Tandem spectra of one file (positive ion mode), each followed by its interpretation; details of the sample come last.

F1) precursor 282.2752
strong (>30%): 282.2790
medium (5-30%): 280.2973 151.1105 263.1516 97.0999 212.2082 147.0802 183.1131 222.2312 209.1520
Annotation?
By mass alone: 97.0999 C7H13+. No formula scored well. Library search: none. Retention 330 s.

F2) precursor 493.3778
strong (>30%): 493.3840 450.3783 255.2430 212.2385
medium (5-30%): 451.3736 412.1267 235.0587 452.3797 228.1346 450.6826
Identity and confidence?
No formula scored well. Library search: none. Retention 345 s.

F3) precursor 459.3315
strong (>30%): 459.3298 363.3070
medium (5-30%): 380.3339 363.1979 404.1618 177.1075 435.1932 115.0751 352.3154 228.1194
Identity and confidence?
No formula scored well. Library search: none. Retention 351 s.

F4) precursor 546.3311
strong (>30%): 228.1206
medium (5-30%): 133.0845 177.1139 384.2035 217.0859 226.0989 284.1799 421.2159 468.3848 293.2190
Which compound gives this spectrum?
No formula scored well. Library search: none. Retention 352 s.

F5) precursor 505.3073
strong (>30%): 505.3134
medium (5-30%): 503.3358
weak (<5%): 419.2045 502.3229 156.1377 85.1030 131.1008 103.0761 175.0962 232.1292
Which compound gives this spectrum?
By mass alone: 85.1030 C6H13+. No formula scored well. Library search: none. Retention 427 s.

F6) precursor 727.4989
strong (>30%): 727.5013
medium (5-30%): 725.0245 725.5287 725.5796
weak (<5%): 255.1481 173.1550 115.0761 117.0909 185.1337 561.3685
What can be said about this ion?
No formula scored well. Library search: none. Retention 582 s.

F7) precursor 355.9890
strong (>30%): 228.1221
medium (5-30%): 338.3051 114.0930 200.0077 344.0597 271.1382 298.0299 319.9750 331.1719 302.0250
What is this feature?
By mass alone: 114.0930 C6H12NO+. No formula scored well. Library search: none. Retention 584 s.

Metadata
Organism: Homo sapiens
Mass spectrometer: maXis
Preparation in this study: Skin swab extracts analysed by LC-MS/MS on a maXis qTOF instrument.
This injection: material: skin swab extract
Title: skin swabs
